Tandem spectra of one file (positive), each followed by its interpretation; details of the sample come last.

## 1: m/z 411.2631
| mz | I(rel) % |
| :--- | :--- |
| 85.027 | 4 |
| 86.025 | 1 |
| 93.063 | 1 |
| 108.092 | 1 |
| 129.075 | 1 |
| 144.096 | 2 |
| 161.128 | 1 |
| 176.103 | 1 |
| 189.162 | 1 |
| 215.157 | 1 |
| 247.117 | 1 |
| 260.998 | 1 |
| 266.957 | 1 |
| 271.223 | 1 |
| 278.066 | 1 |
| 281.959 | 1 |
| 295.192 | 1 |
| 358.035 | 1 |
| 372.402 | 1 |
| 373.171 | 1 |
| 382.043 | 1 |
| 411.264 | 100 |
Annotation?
Formula: undetermined. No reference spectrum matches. Retention 300 s.

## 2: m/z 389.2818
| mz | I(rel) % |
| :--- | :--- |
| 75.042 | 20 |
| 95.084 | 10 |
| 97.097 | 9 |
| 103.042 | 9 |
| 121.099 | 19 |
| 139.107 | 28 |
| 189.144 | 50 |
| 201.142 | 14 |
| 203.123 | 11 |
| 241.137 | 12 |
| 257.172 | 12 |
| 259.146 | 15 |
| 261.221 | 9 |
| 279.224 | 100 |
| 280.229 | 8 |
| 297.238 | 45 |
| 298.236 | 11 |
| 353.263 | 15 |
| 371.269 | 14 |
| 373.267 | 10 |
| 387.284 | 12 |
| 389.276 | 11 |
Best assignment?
Mass differences fit H2O to 371.269. Formula: undetermined. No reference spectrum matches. Retention 299 s.

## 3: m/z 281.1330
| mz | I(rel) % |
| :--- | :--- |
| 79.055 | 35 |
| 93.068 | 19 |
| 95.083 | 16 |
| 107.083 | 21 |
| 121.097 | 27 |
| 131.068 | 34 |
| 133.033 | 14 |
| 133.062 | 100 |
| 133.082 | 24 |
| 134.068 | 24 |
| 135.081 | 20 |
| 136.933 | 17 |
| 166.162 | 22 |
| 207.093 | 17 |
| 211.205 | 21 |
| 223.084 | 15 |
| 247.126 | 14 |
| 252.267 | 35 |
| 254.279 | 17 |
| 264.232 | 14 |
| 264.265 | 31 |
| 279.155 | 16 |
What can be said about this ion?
Small ions: 135.081 C9H11O+. Formula: undetermined. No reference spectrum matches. Retention 333 s.

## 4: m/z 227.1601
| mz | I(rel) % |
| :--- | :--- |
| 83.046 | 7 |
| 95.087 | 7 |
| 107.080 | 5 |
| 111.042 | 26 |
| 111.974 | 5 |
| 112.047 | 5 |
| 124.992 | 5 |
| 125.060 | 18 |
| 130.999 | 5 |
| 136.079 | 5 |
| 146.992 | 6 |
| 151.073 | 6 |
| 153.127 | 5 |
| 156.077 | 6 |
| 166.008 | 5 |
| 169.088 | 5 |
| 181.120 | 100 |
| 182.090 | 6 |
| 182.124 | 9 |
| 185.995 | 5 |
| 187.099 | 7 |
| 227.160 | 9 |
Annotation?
Small ions: 107.080 C3H11N2O2+. Formula: undetermined. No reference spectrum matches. Retention 330 s.

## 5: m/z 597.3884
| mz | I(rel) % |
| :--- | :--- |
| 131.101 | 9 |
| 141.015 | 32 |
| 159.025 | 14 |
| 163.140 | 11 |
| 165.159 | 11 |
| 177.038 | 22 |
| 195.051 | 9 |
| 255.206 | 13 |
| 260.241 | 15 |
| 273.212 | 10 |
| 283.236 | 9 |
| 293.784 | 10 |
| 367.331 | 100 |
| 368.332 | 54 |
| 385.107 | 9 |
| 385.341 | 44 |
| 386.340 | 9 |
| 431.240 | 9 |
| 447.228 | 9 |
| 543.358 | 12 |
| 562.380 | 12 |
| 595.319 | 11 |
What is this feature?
Mass differences fit 3 H2O to 543.358. Formula: undetermined. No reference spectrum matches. Retention 318 s.

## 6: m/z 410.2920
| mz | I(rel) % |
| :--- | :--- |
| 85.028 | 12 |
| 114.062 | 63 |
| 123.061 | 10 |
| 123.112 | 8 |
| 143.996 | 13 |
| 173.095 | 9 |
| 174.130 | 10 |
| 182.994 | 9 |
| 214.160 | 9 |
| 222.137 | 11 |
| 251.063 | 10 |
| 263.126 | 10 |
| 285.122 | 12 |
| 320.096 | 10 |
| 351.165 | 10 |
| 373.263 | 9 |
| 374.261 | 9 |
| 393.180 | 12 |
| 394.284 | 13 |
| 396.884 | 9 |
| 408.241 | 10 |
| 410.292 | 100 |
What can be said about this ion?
Small ions: 85.028 C4H5O2+. Formula: undetermined. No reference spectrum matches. Retention 269 s.

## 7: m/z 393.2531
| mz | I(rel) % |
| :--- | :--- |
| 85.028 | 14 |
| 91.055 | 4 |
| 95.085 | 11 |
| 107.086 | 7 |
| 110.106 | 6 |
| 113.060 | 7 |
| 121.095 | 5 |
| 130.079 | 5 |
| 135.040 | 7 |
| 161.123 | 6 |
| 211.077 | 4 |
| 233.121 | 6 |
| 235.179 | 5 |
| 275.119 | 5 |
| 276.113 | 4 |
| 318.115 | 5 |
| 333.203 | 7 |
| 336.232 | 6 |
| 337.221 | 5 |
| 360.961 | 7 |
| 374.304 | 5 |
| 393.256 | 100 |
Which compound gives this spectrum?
Small ions: 113.060 C6H9O2+, 107.086 C8H11+, 95.085 C7H11+, 85.028 C4H5O2+. Formula: undetermined. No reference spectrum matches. Retention 320 s.

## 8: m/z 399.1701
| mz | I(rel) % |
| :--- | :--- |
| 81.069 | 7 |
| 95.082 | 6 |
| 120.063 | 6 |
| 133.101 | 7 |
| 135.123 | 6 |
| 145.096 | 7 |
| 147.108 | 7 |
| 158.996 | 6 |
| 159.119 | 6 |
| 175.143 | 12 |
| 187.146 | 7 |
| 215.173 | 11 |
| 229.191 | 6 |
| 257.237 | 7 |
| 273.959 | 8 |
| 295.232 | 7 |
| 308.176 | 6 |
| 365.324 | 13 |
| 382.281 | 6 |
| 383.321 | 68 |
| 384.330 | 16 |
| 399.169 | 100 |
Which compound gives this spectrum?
Small ions: 145.096 C6H13N2O2+, 133.101 C10H13+. Formula: undetermined. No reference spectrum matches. Retention 319 s.

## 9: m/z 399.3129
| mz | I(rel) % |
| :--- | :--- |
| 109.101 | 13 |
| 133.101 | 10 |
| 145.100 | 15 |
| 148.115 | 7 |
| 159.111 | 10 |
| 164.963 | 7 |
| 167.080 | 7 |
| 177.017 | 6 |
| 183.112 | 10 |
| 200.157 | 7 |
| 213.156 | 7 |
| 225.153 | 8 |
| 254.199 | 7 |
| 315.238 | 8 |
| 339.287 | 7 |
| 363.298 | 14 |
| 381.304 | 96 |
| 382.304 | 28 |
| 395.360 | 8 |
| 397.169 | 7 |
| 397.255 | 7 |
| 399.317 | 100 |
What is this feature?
Small ions: 145.100 C11H13+, 133.101 C10H13+, 109.101 C8H13+. Formula: undetermined. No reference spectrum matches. Retention 280 s.

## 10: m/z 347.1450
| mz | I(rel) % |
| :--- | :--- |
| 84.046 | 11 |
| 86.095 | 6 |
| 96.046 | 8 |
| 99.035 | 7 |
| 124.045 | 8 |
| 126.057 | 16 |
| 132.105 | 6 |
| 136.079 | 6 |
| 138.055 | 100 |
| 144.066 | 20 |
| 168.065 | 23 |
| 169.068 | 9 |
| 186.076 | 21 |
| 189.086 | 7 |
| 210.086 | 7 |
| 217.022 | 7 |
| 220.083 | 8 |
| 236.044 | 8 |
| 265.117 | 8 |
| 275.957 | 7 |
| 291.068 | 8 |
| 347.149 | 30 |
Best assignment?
Best ion formula, uncertain: C14H23N2O8+. Retention 64 s.
Annotated peaks: 86.095 C5H12N+ | 138.055 C7H8NO2+ | 144.066 C6H10NO3+ | 168.065 C8H10NO3+ (loss of C6H13NO5) | 186.076 C8H12NO4+ (loss of C6H11NO4) | 189.086 C7H13N2O4+ (loss of C7H10O4) | 265.117 C13H17N2O4+ (loss of CH6O4)
Structure candidates, most likely first: (NAM)-A, CC(=O)NC1C(O)OC(CO)C(O)C1OC(C)C(=O)NC(C)C(=O)O as [M+H-H2O]+ 0.30 | C=CC(=O)OCCC(=O)NC1OC(CO)C(O)C(O)C1NC(C)=O as [M+H]+ 0.07 | not listed 0.63

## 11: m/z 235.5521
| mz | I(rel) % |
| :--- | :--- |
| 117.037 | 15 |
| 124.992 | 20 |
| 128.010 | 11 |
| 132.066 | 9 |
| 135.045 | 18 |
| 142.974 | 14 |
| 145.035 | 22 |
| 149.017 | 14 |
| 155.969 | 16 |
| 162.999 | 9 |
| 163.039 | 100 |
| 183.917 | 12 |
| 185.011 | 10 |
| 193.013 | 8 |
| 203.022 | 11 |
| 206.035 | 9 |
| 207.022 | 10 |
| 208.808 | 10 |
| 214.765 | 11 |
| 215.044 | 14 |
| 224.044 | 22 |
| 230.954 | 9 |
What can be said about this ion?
Formula: undetermined. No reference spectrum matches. Retention 116 s.

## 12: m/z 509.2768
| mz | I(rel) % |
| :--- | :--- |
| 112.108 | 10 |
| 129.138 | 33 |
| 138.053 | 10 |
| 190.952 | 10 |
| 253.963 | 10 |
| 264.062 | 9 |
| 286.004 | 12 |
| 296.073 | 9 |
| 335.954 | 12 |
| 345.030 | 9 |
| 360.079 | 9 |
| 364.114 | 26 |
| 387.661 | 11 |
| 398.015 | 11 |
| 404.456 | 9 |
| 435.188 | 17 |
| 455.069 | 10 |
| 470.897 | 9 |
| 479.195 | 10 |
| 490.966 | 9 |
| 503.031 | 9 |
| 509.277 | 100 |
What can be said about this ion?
Tentatively IDRX-42, Cn1cc(-c2ccc(CNc3cc(-c4cnc5cc(OCCCN6CCCC6)ccn45)ncn3)cc2)cn1 (C29H32N8O, [M+H]+). Retention 105 s.

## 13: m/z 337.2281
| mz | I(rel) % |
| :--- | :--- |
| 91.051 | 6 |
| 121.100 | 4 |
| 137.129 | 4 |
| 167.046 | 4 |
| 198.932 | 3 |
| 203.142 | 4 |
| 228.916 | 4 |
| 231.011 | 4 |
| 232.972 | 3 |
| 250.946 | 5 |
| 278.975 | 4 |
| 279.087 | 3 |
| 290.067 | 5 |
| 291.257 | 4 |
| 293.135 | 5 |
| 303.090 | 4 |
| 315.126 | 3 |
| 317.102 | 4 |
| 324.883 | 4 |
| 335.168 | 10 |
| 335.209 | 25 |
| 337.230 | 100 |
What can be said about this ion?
Small ions: 121.100 C9H13+. Formula: undetermined. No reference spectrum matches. Retention 305 s.

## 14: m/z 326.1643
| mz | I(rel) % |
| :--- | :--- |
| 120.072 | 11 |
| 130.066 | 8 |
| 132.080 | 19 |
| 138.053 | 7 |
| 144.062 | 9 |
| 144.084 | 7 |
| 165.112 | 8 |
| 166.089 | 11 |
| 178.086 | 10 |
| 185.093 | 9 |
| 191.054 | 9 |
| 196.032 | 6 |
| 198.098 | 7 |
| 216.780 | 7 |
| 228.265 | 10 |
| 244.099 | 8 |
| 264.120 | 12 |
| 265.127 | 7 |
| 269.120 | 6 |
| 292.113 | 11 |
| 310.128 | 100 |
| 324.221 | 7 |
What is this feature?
Small ions: 132.080 C9H10N+, 130.066 C9H8N+. Formula: undetermined. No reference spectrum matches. Retention 36 s.

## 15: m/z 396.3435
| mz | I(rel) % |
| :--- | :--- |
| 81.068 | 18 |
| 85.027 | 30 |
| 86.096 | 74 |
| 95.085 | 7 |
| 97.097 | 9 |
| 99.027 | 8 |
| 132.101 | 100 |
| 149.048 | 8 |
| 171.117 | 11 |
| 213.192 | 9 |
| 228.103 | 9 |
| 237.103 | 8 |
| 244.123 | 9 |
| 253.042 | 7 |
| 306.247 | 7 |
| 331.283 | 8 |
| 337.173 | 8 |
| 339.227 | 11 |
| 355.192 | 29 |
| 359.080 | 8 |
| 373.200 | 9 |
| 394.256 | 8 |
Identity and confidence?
Small ions: 171.117 C13H15+, 95.085 C7H11+, 86.096 C5H12N+. Possible markers: 86.096 (leucine or isoleucine immonium). Formula: undetermined. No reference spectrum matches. Retention 386 s.

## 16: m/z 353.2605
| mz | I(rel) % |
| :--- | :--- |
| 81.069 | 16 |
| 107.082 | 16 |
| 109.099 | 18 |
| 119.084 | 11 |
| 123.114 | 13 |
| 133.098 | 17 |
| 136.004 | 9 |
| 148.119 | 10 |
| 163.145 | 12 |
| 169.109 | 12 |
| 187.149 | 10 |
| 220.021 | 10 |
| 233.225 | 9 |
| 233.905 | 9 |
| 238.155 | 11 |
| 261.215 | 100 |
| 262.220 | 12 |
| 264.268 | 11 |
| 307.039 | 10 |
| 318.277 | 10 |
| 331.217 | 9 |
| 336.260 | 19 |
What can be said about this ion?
Small ions: 81.069 C6H9+. Formula: undetermined. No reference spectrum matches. Retention 323 s.

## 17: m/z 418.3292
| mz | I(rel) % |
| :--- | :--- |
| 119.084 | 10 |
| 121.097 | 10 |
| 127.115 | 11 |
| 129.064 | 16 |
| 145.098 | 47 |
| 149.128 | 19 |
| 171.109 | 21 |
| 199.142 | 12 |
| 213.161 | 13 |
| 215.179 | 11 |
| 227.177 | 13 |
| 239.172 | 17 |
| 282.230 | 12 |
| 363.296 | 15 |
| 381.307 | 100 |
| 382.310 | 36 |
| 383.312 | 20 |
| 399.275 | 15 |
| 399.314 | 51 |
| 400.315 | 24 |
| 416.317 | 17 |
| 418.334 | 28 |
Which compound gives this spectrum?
Best ion formula, uncertain: C26H44NO3+. A better scan would help confirm this. Some main peaks are unassigned, so the spectrum may be mixed. Retention 280 s.

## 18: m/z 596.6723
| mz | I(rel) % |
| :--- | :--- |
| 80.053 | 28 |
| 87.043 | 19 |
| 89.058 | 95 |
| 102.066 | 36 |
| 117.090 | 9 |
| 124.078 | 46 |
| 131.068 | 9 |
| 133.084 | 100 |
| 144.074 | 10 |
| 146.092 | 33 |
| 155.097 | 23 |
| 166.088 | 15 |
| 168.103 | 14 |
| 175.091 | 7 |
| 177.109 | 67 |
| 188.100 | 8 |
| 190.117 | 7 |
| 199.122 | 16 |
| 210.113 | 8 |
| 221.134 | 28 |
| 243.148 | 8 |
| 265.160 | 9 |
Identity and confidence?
Small ions: 146.092 C5H12N3O2+, 87.043 C4H7O2+. Formula: undetermined. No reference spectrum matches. Retention 259 s.

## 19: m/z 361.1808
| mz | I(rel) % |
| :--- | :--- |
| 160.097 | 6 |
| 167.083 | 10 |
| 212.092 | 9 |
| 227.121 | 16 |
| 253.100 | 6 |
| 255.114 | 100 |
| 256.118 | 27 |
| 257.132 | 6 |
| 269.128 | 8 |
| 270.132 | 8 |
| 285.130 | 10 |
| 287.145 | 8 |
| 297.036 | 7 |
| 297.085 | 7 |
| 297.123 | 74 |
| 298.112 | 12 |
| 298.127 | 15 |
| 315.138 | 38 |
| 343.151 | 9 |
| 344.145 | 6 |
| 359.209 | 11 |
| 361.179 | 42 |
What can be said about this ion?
Mass differences fit C2H6O to 315.138. Small ions: 160.097 C7H14NO3+. Formula: undetermined. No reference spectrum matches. Retention 226 s.

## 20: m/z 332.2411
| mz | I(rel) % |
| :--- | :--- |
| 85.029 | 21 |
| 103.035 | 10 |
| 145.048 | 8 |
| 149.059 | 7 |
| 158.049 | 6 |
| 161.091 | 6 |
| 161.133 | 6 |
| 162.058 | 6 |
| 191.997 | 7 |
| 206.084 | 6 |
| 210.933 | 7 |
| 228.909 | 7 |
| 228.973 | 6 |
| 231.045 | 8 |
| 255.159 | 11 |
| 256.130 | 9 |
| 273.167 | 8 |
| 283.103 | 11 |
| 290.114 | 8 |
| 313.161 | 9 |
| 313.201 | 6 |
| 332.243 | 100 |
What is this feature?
Mass differences fit C3H9N to 273.167. Formula: undetermined. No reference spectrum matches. Retention 220 s.

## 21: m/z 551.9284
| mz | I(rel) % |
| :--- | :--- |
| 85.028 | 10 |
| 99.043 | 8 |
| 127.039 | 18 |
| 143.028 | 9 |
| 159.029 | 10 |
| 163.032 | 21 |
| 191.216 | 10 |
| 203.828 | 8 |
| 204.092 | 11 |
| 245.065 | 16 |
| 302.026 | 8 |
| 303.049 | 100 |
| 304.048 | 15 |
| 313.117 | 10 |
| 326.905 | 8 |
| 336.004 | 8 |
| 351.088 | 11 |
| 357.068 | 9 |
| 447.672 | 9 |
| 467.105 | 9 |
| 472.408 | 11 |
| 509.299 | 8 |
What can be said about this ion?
Small ions: 127.039 C6H7O3+, 85.028 C4H5O2+. Formula: undetermined. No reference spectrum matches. Retention 176 s.

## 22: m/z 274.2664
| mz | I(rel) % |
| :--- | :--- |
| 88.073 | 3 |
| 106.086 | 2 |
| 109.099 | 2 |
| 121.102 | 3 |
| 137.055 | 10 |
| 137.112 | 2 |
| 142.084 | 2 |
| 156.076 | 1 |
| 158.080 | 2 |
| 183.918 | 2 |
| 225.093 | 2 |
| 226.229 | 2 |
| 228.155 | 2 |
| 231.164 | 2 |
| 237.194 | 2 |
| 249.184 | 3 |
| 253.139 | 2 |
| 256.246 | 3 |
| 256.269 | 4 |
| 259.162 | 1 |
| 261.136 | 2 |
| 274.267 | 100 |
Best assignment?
Formula: undetermined. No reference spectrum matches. Retention 275 s.

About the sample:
Organism or sample type: Homo sapiens
MS platform: impact
Study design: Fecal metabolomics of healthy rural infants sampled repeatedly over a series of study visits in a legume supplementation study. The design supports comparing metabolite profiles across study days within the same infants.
This injection: extract: ethanol-water (9:1); clinical group: healthy; time: day 2; method: C18 reverse phase, ESI positive, Maxis Impact HD; material: feces
Dataset: Malawi Legume Study
Tags: Stool, metabolomics
